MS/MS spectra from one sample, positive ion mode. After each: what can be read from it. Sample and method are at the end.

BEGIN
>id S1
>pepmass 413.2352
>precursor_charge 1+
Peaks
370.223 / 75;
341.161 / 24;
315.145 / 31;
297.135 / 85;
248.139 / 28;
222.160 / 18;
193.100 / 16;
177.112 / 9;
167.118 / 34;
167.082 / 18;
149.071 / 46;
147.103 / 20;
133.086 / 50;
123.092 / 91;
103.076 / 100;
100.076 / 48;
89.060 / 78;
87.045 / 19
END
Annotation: Best ion formula, uncertain: C18H37O10+. Another ion of the same compound would help confirm this. Confidence 0.62. Elutes at 2.9 min.

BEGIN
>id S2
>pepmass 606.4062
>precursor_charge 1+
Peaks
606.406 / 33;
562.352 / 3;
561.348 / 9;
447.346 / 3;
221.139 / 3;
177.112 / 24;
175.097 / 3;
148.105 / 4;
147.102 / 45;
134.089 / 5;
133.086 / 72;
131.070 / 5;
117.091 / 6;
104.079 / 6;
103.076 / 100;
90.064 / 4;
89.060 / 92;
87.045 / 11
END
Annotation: C27H60NO13+; most likely C27H56O13 as [M+NH4]+. No structure assigned. Confidence 0.73. Elutes at 2.8 min.
Chance of each structure for C27H56O13 [M+NH4]+: CCOCCOCCOCCOCCOCCOCCOCCOCCOCCOCCOCCOCCOC (40%); CCCOCCOCCOCCOCCOCCOCCOCCOCCOCCOCCOCCOCCO (6%); not listed (54%)

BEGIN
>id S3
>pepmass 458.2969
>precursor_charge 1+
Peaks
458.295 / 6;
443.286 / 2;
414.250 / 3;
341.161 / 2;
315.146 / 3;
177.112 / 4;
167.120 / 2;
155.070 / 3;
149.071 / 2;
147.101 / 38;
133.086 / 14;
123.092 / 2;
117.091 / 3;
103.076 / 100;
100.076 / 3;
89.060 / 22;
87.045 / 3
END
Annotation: C20H44NO10+; most likely C20H40O10 as [M+NH4]+. No structure assigned. Confidence 0.73. Elutes at 2.8 min.
Chance of each structure for C20H40O10 [M+NH4]+: CCOC(=O)CCOCCOCCOCCOCCOCCOCCOCCOC (10%); COCCOCCOCCOCCOC=COCCOCCOCCOCCOC (in silico) (3%); not listed (87%)

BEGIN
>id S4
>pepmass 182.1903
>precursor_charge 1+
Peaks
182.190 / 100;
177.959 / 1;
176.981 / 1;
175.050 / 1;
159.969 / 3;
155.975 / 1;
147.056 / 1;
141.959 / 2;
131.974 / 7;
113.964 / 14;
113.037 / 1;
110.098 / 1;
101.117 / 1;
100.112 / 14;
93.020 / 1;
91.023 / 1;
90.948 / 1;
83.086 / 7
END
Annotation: Ion formula C12H24N+; adduct and structure open. Elutes at 2.9 min.

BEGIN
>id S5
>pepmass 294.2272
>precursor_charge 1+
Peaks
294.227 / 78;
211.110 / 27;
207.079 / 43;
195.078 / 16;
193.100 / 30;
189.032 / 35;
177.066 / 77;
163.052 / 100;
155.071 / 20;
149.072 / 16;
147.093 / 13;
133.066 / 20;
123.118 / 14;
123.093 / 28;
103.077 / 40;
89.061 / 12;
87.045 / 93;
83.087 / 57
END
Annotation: Best ion formula, uncertain: C14H32NO5+. A better scan would help confirm this. Some main peaks are unassigned, so the spectrum may be mixed. Elutes at 2.9 min.

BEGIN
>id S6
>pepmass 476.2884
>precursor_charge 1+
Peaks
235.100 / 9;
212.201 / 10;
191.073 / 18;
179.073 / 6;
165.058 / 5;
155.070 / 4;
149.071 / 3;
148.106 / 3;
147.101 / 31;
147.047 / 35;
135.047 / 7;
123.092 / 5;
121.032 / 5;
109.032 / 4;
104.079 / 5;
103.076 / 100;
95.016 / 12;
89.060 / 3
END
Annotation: Main product ions: 147.101 C7H15O3+, 147.047 C6H11O2S+, 103.076 C5H11O2+. Best ion formula, uncertain: C20H46NO9S+. Confidence 0.69. Elutes at 2.8 min.

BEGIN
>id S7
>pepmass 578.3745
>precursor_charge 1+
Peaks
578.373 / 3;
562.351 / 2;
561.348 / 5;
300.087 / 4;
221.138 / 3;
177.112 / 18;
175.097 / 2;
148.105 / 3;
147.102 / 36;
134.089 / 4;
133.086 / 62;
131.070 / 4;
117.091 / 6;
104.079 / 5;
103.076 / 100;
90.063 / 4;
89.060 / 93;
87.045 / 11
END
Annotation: [M+NH4]+ of C25H52O13, probably COCCOCCOCCOCCOCCOCCOCCOCCOCCOCCOCCOCCO. Confidence 0.70. Elutes at 2.9 min.
Chance of each structure for C25H52O13 [M+NH4]+: COCCOCCOCCOCCOCCOCCOCCOCCOCCOCCOCCOCCO (70%); not listed (30%)

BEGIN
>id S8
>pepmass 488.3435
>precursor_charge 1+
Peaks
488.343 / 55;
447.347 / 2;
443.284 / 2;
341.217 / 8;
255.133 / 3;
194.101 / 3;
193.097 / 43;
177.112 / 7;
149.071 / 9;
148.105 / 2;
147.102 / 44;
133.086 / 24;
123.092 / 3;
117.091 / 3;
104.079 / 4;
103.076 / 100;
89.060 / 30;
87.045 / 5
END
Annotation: Ion formula C22H50NO10+; adduct and structure open. A better scan would help confirm this. Confidence 0.93. Elutes at 2.9 min.

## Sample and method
Source: Homo sapiens
Mass spectrometer: Q Exactive
Study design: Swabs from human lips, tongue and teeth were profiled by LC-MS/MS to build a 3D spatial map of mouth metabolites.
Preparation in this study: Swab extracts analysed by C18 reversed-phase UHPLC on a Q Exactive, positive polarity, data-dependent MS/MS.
Material: mouth swab
Method: C18 RP-UHPLC, Q Exactive, positive mode
Data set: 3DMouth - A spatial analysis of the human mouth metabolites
